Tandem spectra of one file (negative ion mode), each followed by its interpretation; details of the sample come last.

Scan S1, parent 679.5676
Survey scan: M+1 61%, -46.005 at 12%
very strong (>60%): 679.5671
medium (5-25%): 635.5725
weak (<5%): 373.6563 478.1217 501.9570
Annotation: Likely inorganic or metal-containing ion. (p = 0.65). It comes off at 24.2 min. Collision energy 21.5.

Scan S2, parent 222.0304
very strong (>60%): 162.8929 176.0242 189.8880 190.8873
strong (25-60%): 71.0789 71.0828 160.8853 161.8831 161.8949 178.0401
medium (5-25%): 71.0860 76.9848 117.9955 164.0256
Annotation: Likely inorganic or metal-containing ion. (p = 0.80). It comes off at 25.3 min. Collision energy 21.5.

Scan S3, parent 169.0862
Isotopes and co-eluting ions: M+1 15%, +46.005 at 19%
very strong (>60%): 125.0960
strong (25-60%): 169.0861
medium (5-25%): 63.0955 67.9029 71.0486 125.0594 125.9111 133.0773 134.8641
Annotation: Neutral losses: CO2 to 125.0960. No formula scored well. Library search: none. It comes off at 25.8 min. Collision energy 21.5.

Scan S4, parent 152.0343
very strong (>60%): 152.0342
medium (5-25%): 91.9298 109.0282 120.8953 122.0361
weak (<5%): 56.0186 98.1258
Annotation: Likely inorganic or metal-containing ion. This scan alone may not settle the call. (p = 0.78). It comes off at 26.4 min. Collision energy 21.5.

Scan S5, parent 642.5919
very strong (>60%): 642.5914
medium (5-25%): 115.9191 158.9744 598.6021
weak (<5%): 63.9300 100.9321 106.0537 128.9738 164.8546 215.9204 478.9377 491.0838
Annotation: Likely inorganic or metal-containing ion. (p = 0.80). It comes off at 26.4 min. Collision energy 21.5.

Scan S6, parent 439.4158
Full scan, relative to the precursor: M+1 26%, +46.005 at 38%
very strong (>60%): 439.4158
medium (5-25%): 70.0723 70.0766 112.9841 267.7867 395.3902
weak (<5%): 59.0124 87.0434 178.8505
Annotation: Best ion formula, uncertain: C28H55O3-. It comes off at 30.1 min. Collision energy 21.5.

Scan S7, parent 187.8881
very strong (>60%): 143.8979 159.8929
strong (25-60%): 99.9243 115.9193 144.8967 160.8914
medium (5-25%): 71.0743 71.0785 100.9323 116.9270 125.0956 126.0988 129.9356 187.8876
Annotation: Likely inorganic or metal-containing ion. (p = 0.80) The spectrum may be mixed. It comes off at 31.0 min. Collision energy 21.5.

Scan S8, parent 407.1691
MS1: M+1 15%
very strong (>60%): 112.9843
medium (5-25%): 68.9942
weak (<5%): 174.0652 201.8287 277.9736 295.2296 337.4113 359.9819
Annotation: Composition C19H26F3O6-; not identified further. This ion alone may not settle the call. It comes off at 31.3 min. Collision energy 21.5.

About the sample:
Organism: Solanum lycopersicum
Mass spectrometer: Thermo Q Exactive Plus Orbitrap
Material: roots
Strain: Moneymaker
Method: C30 reversed phase, negative mode
Treatment: hypoxia (48 h waterlogging)
Extract: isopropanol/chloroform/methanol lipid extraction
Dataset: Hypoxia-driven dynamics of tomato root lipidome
